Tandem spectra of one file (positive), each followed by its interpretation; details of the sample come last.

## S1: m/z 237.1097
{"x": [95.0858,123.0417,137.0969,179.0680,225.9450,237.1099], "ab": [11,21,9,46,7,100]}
Tentative composition C11H18NaO4+. Confidence 0.89. Elutes at 431 s.
Structure candidates for C11H18O4 [M+Na]+, most likely first: 0.08 diethyl 2-[(E)-but-2-en-2-yl]propanedioate, CC=C(C)C(C(=O)OCC)C(=O)OCC; 0.03 (2,2-dimethyl-1,3-dioxolan-4-yl)methyl 3-methylbut-3-enoate, C=C(C)CC(=O)OCC1COC(C)(C)O1; 0.89 other
Annotated peaks: m/z 95.0858 C7H11+; m/z 123.0417 C5H8NaO2+; m/z 137.0969 C9H13O+; m/z 179.0680 C8H12NaO3+ loss of C3H6O; m/z 237.1099 precursor

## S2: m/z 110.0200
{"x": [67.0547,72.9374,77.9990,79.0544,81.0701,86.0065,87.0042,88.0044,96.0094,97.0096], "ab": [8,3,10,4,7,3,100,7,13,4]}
Unknown. Elutes at 431 s.

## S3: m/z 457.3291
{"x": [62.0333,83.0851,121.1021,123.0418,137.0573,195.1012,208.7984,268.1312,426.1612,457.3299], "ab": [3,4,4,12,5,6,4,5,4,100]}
Tentative composition C27H46NaO4+. Confidence 0.51. Elutes at 402 s.
Annotated peaks: m/z 83.0851 C6H11+; m/z 121.1021 C9H13+; m/z 123.0418 C5H8NaO2+; m/z 137.0573 C6H10NaO2+; m/z 195.1012 C11H15O3+; m/z 457.3299 precursor

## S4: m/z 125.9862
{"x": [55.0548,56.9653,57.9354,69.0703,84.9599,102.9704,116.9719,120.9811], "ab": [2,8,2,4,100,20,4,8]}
Reads as calcium adduct ion (CaC3H4NO2+). Confidence 0.65. Elutes at 417 s.

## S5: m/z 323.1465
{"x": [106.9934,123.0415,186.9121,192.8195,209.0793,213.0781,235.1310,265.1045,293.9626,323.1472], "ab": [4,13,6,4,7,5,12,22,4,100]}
Tentative composition C15H24NaO6+. This scan alone may not settle the call. Confidence 0.73. Elutes at 465 s.
Annotated peaks: m/z 123.0415 C5H8NaO2+; m/z 209.0793 C9H14NaO4+; m/z 235.1310 C12H20NaO3+ loss of C3H4O3; m/z 265.1045 C12H18NaO5+ loss of C3H6O; m/z 323.1472 precursor

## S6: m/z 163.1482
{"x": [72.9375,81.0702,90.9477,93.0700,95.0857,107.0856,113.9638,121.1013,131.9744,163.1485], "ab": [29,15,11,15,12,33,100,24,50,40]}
The ion is C12H19+. This scan alone may not settle the call. Much of the strong signal is not assigned to this ion. Elutes at 408 s.

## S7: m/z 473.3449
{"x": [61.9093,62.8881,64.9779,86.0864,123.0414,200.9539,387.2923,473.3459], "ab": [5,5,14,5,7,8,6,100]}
Tentative composition C24H50NaO7+. Another ion of the same compound would help confirm this. Elutes at 424 s.

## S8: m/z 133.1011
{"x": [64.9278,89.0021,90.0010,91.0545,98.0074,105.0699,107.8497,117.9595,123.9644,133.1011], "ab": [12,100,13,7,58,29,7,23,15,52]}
The ion is C10H13+. This scan alone may not settle the call. Much of the strong signal is not assigned to this ion. Elutes at 455 s.

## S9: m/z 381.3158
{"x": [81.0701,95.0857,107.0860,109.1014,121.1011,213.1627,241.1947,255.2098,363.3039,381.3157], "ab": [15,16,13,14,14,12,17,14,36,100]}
Tentative composition C27H41O+. May be an in-source fragment. Elutes at 404 s.

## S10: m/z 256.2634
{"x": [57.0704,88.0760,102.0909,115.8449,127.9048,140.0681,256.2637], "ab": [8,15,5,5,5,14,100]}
[M+H]+ of C16H33NO; probably Palmitamide, CCCCCCCCCCCCCCCC(N)=O or a near isomer. Confidence 0.90. Elutes at 451 s.
Structure candidates for C16H33NO [M+H]+, most likely first: 0.90 Palmitamide, CCCCCCCCCCCCCCCC(N)=O; 0.10 other
Annotated peaks: m/z 57.0704 C4H9+; m/z 88.0760 C4H10NO+; m/z 102.0909 C5H12NO+; m/z 256.2637 precursor

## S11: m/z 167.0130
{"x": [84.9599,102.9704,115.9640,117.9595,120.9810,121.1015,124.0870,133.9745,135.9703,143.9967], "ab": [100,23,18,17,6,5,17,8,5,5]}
Likely inorganic or metal-containing ion. Confidence 0.80. Elutes at 458 s.

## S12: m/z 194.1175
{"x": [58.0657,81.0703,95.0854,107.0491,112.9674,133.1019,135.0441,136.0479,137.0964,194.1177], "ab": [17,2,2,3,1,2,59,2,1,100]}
Tentatively (4-carboxyphenyl)methyl-trimethylazanium, C[N+](C)(C)Cc1ccc(C(=O)O)cc1 (C11H16NO2, [M]+). Confidence 0.57. Elutes at 399 s.
Structure candidates for C11H16NO2 [M]+, most likely first: 0.57 (4-carboxyphenyl)methyl-trimethylazanium, C[N+](C)(C)Cc1ccc(C(=O)O)cc1; 0.06 (3-carboxyphenyl)methyl-trimethylazanium, C[N+](C)(C)Cc1cccc(C(=O)O)c1; 0.37 other
Annotated peaks: m/z 58.0657 C3H8N+; m/z 107.0491 C7H7O+ loss of C4H9NO; m/z 135.0441 C8H7O2+ loss of C3H9N; m/z 194.1177 precursor

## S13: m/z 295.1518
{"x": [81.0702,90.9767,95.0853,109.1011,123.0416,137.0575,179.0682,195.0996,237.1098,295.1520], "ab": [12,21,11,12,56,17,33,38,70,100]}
Likely formula C14H24O5 ([M+Na]+, ion C14H24NaO5+). Confidence 0.80. Elutes at 446 s.
Structure candidates for C14H24O5 [M+Na]+, most likely first: 0.10 CC(CC1COC(C)(C)O1)C1OC(C)(C)OC1C=O; 0.05 CC=CC1OC(C)(C)OC1C(O)C1COC(C)(C)O1; 0.85 other
Annotated peaks: m/z 81.0702 C6H9+; m/z 95.0853 C7H11+; m/z 109.1011 C8H13+; m/z 123.0416 C5H8NaO2+; m/z 137.0575 C6H10NaO2+; m/z 179.0682 C8H12NaO3+; m/z 195.0996 C9H16NaO3+; m/z 237.1098 C11H18NaO4+ loss of C3H6O; m/z 295.1520 precursor

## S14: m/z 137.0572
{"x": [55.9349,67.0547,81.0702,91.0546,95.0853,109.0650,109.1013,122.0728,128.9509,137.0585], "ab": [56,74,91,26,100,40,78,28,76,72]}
Tentative composition C6H10NaO2+. May be an in-source fragment. Elutes at 450 s.

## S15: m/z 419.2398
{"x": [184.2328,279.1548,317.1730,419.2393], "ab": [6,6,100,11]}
Tentative composition C22H36NaO6+. This scan alone may not settle the call. Confidence 0.78. Elutes at 402 s.
Annotated peaks: m/z 317.1730 C17H26NaO4+; m/z 419.2393 precursor

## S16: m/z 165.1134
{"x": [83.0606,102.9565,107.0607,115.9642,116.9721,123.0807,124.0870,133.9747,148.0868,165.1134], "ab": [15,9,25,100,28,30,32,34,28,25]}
Tentative composition C8H13N4+. Much of the strong signal is not assigned to this ion. Elutes at 465 s.

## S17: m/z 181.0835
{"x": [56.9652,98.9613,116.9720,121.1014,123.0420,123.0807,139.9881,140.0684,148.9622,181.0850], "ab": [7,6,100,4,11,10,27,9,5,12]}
Tentative composition C8H14NaO3+. May be an in-source fragment. Much of the strong signal is not assigned to this ion. Elutes at 440 s.

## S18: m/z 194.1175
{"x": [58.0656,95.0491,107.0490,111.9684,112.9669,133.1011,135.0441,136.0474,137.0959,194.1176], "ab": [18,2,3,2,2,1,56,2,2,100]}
Tentatively (4-carboxyphenyl)methyl-trimethylazanium, C[N+](C)(C)Cc1ccc(C(=O)O)cc1 (C11H16NO2, [M]+). Confidence 0.57. Elutes at 461 s.
Structure candidates for C11H16NO2 [M]+, most likely first: 0.57 (4-carboxyphenyl)methyl-trimethylazanium, C[N+](C)(C)Cc1ccc(C(=O)O)cc1; 0.06 (3-carboxyphenyl)methyl-trimethylazanium, C[N+](C)(C)Cc1cccc(C(=O)O)c1; 0.37 other
Annotated peaks: m/z 58.0656 C3H8N+; m/z 107.0490 C7H7O+ loss of C4H9NO; m/z 135.0441 C8H7O2+ loss of C3H9N; m/z 194.1176 precursor

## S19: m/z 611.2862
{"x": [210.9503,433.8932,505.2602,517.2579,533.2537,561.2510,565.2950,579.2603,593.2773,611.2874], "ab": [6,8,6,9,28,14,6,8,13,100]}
Tentative composition C35H39N4O6+. This scan alone may not settle the call. Confidence 0.85. Elutes at 462 s.
Structure candidates for C35H38N4O6 [M+H]+, most likely first: 0.14 CC=C1c2cc3[nH]c4c(c5nc(cc6nc(cc([nH]2)C1C)C(C(C)O)=C6C)C(C)C5CCC(=O)O)C(C(=O)OC)=C(O)c4c3C; 0.05 CC=C1c2cc3[nH]c4c(c5nc(cc6[nH]c(cc(n2)C1C)c(C(C)O)c6C)C(C)C5CCC(=O)O)C(C(=O)OC)=C(O)c4c3C; 0.03 C=Cc1c2[nH]c(c1C)C=c1[nH]c(c(CCC(=O)O)c1C)=Cc1[nH]c(c(C)c1CCC(=O)O)C=c1[nH]c(c(C)c1CCC(=O)O)=C2; 0.78 other
Annotated peaks: m/z 533.2537 C33H33N4O3+ loss of C2H6O3; m/z 561.2510 C34H33N4O4+ loss of CH6O2; m/z 579.2603 C34H35N4O5+ loss of CH4O; m/z 593.2773 C35H37N4O5+ loss of H2O; m/z 611.2874 precursor

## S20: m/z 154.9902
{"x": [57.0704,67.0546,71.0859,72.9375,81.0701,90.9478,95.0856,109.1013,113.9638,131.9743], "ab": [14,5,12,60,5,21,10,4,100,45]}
Likely inorganic or metal-containing ion. Confidence 0.80. Elutes at 428 s.

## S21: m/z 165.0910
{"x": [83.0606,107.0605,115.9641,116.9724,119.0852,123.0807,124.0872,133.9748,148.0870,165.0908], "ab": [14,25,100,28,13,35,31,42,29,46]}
Likely formula C10H12O2 ([M+H]+, ion C10H13O2+). Elutes at 447 s.

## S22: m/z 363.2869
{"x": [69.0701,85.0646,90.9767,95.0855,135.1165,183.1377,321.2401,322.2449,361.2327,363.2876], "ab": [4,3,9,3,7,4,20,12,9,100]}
Tentative composition C21H40NaO3+. Confidence 0.57. Elutes at 420 s.
Annotated peaks: m/z 69.0701 C5H9+; m/z 85.0646 C5H9O+; m/z 95.0855 C7H11+; m/z 135.1165 C10H15+; m/z 183.1377 C11H19O2+; m/z 321.2401 C18H34NaO3+ loss of C3H6; m/z 363.2876 precursor

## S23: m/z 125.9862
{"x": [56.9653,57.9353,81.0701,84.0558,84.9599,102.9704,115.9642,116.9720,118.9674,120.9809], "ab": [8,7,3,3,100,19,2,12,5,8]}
Likely inorganic or metal-containing ion. Confidence 0.80. Elutes at 449 s.

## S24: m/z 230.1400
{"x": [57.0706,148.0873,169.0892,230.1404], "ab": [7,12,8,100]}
Likely formula C12H15N5 ([M+H]+, ion C12H16N5+). Confidence 0.87. Elutes at 406 s.
Annotated peaks: m/z 57.0706 C4H9+; m/z 148.0873 C8H10N3+ loss of C4H6N2; m/z 230.1404 precursor

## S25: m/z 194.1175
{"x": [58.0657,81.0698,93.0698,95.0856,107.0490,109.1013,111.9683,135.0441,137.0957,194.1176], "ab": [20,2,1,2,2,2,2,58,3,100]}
Tentatively (4-carboxyphenyl)methyl-trimethylazanium, C[N+](C)(C)Cc1ccc(C(=O)O)cc1 (C11H16NO2, [M]+). Confidence 0.57. Elutes at 430 s.
Structure candidates for C11H16NO2 [M]+, most likely first: 0.57 (4-carboxyphenyl)methyl-trimethylazanium, C[N+](C)(C)Cc1ccc(C(=O)O)cc1; 0.06 (3-carboxyphenyl)methyl-trimethylazanium, C[N+](C)(C)Cc1cccc(C(=O)O)c1; 0.37 other
Annotated peaks: m/z 58.0657 C3H8N+; m/z 95.0856 C7H11+ loss of C4H5NO2; m/z 135.0441 C8H7O2+ loss of C3H9N; m/z 137.0957 C9H13O+ loss of C2H3NO; m/z 194.1176 precursor

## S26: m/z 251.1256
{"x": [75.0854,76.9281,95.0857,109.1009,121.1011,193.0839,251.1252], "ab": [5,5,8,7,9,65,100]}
Tentative composition C12H20NaO4+. Confidence 0.83. Elutes at 400 s.
Annotated peaks: m/z 95.0857 C7H11+; m/z 109.1009 C8H13+; m/z 121.1011 C9H13+; m/z 193.0839 C9H14NaO3+ loss of C3H6O; m/z 251.1252 precursor

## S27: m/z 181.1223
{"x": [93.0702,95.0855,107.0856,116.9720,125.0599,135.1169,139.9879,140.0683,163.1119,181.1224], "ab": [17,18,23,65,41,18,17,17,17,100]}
Likely formula C11H16O2 ([M+H]+, ion C11H17O2+). Confidence 0.91. Elutes at 405 s.
Annotated peaks: m/z 93.0702 C7H9+ loss of C4H8O2; m/z 95.0855 C7H11+ loss of C4H6O2; m/z 107.0856 C8H11+ loss of C3H6O2; m/z 125.0599 C7H9O2+ loss of C4H8; m/z 135.1169 C10H15+ loss of CH2O2; m/z 163.1119 C11H15O+ loss of H2O; m/z 181.1224 precursor

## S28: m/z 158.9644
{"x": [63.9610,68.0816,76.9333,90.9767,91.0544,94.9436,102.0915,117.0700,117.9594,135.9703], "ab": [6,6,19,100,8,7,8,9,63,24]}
Likely inorganic or metal-containing ion. Confidence 0.80. Elutes at 415 s.

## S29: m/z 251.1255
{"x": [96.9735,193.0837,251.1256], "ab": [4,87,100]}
The ion is C12H20NaO4+. This scan alone may not settle the call. Confidence 0.97. Elutes at 461 s.
Annotated peaks: m/z 193.0837 C9H14NaO3+ loss of C3H6O; m/z 251.1256 precursor

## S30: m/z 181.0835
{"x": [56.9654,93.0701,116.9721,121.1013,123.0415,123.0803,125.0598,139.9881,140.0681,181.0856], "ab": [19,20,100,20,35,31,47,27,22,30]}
Tentative composition C8H14NaO3+. The call may need more than this one scan. Elutes at 403 s.

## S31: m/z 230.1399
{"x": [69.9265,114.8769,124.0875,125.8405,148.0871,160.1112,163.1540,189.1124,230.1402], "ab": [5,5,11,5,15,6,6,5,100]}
The ion is C12H16N5+. This scan alone may not settle the call. Elutes at 437 s.

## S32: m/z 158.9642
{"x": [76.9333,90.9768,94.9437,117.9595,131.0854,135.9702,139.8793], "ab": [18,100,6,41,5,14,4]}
Likely inorganic or metal-containing ion. Confidence 0.80. Elutes at 447 s.

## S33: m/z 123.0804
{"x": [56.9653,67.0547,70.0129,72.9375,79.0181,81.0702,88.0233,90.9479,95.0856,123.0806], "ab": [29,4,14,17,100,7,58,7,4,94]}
Likely formula C8H10O ([M+H]+, ion C8H11O+). Elutes at 436 s.

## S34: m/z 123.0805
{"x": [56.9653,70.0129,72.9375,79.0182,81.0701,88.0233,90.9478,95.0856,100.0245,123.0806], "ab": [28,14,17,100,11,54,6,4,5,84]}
Likely formula C8H10O ([M+H]+, ion C8H11O+). Elutes at 405 s.

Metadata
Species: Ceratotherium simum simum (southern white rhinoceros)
Acquired on: Q Exactive
Setting: zoo
Health: healthy
Method: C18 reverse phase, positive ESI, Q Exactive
Sex: female
Extract: methanol-water (1:1)
Latitude and longitude as deposited: 32.88 N, 117.23 W
Material: feces
Data set: SD Zoo - Rhino fecal samples 2019
